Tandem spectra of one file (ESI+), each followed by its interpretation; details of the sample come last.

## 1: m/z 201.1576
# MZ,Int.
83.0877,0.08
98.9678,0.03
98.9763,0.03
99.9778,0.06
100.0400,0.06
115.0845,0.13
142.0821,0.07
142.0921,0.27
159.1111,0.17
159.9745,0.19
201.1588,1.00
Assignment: Precursor loses C3H6 to 159.1111. tR 17.9 min.

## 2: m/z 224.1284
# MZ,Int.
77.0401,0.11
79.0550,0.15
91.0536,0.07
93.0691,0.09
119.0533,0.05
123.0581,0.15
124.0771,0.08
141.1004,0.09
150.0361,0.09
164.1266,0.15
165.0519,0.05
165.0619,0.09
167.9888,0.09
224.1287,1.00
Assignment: Best ion formula, uncertain: C12H18NO3+. tR 17.9 min.

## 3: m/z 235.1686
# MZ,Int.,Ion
57.0690,0.01,C4H9+
57.0776,0.03,
88.1114,0.02,
98.9812,0.04,
100.1140,0.06,
128.9586,0.03,
179.1078,0.23,C11H15O2+
235.1685,1.00,precursor
Assignment: Likely formula C15H22O2 ([M+H]+, ion C15H23O2+). A better scan would help confirm this. tR 17.9 min.

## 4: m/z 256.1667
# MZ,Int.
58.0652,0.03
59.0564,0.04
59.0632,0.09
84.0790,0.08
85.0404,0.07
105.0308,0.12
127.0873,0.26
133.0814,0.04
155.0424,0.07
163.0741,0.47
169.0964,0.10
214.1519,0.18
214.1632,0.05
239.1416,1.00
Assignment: Best ion formula, uncertain: C12H22N3O3+. A better scan would help confirm this. tR 17.9 min.

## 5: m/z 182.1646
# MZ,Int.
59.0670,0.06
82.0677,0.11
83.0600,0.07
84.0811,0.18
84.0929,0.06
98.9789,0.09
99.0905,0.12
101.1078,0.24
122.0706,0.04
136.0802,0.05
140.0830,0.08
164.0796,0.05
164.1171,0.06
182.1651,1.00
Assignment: Best ion formula, uncertain: C10H20N3+. A better scan would help confirm this. tR 18.0 min.

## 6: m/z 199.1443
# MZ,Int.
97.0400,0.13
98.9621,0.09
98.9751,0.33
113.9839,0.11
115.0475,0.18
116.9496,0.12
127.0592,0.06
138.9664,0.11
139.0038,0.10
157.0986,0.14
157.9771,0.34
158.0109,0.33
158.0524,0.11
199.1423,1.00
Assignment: Precursor loses C3H6 to 157.0986. Fragments with one fitting formula: 97.0400 C4H5N2O+. tR 18.0 min.

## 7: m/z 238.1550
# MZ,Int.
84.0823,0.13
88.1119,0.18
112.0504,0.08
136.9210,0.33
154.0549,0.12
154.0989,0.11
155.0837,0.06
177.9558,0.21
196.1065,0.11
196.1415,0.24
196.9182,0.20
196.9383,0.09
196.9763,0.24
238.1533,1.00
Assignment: Fragments with one fitting formula: 112.0504 C4H6N3O+, 88.1119 C5H14N+. tR 18.0 min.

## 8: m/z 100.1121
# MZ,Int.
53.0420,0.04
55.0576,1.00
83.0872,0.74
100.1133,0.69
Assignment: Composition C6H14N+; not identified further. A better scan would help confirm this. tR 18.0 min.

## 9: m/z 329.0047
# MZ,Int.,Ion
80.9749,0.02,
98.9851,1.00,C2H4KO2+
100.1135,0.02,
128.9604,0.02,
174.9922,0.39,
176.9875,0.32,C6H6KN2S+
222.8897,0.08,
246.9223,0.04,
250.9912,0.30,
252.9980,0.44,
270.1423,0.04,
329.0047,0.88,precursor
Assignment: Likely formula C10H14N2O4S2 ([M+K]+, ion C10H14KN2O4S2+). Class: Benzene and substituted derivatives. A better scan would help confirm this. tR 18.0 min.

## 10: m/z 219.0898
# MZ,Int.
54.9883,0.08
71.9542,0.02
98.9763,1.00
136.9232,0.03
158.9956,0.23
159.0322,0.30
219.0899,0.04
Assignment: Reads as metal adduct ion. tR 18.0 min.

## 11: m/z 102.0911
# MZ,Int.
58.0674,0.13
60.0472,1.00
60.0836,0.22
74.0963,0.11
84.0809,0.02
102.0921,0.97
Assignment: Best ion formula, uncertain: C5H12NO+. tR 18.1 min.

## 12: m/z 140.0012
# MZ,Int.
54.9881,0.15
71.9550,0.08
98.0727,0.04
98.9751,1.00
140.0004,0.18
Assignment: Reads as inorganic or metal-containing ion. tR 18.1 min.

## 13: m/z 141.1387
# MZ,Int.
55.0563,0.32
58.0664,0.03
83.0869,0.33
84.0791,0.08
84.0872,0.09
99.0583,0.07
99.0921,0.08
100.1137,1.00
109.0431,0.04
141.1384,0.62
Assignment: Best ion formula, uncertain: C8H17N2+. Much of the strong signal is not assigned to this ion. tR 18.1 min.

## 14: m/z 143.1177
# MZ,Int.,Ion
59.0622,1.00,
60.0452,0.04,C2H6NO+
60.0809,0.05,C3H10N+
82.9967,0.12,
84.0815,0.60,C5H10N+
101.0333,0.06,
101.0738,0.08,
101.1071,0.99,C5H13N2+
102.0932,0.21,
143.1180,0.82,precursor
Assignment: Likely formula C7H14N2O ([M+H]+, ion C7H15N2O+). tR 18.1 min.

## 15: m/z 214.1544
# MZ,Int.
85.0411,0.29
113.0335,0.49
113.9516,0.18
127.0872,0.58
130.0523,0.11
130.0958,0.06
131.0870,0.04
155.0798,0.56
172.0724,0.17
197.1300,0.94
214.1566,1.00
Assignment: Best ion formula, uncertain: C10H20N3O2+. A better scan would help confirm this. tR 18.1 min.

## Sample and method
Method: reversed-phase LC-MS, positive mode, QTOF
Run type: pooled QC
Project: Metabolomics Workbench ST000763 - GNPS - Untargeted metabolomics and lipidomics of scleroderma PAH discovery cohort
Tags: Metabolomics Workbench, ST000763, MS analysis
